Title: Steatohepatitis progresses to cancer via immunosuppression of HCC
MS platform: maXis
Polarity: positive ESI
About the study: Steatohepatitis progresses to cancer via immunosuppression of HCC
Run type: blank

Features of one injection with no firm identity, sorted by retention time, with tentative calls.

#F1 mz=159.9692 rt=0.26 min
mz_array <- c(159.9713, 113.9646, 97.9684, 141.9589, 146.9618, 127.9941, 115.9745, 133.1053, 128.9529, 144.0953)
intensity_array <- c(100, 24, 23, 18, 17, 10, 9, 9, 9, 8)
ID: Likely inorganic or metal-containing ion. Confidence 0.80.

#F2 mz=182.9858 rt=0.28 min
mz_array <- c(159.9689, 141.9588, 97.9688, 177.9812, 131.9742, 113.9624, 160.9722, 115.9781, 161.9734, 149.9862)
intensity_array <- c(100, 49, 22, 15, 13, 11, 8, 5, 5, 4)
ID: Likely inorganic or metal-containing ion. Confidence 0.80.

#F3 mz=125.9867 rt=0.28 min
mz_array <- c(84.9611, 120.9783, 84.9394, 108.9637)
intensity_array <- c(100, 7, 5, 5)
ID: Probably not a sample metabolite as such: calcium adduct ion, CaC3H4NO2+. This scan alone may not settle the call. Confidence 0.86.

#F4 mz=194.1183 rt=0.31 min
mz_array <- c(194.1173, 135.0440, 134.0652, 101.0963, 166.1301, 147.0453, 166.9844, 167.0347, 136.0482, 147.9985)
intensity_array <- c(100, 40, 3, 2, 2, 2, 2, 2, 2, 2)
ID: Best ion formula, uncertain: C11H16NO2+. Confidence 0.73.
Annotated peaks: 194.1173: C11H16NO2+ precursor | 135.0440: C8H7O2+ (C3H9N lost) | 101.0963: C6H13O+ (C5H3NO lost)

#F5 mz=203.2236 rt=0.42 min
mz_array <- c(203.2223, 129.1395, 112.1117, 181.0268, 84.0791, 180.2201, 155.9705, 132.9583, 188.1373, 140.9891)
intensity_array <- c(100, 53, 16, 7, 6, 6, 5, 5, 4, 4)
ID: C10H27N4+; most likely C10H26N4 as [M+H]+. No structure assigned. Class: Organonitrogen compounds. Confidence 0.85.
Annotated peaks: 203.2223: C10H27N4+ precursor | 129.1395: C7H17N2+ (C3H10N2 lost) | 84.0791: C5H10N+ (C5H17N3 lost)
Possible structures for C10H26N4 [M+H]+ (probability): Spermine, NCCCNCCCCNCCCN: 0.32 | Thermospermine, NCCCCNCCCNCCCN: 0.12 | not listed: 0.56

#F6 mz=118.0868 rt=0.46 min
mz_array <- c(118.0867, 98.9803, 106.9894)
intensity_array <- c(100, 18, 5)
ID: Ion formula C5H12NO2+; adduct and structure open. This scan alone may not settle the call.

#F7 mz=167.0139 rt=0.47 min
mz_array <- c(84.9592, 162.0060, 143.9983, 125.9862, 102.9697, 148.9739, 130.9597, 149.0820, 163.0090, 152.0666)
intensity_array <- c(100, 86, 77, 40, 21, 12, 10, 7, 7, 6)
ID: Probably not a sample metabolite as such: manganese adduct ion, MnC6H10NO+. Confidence 0.63.

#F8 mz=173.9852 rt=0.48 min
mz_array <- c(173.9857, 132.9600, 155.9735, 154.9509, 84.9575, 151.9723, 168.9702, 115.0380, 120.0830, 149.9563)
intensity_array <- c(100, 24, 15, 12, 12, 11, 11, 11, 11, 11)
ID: Likely inorganic or metal-containing ion. This scan alone may not settle the call. Confidence 0.78.
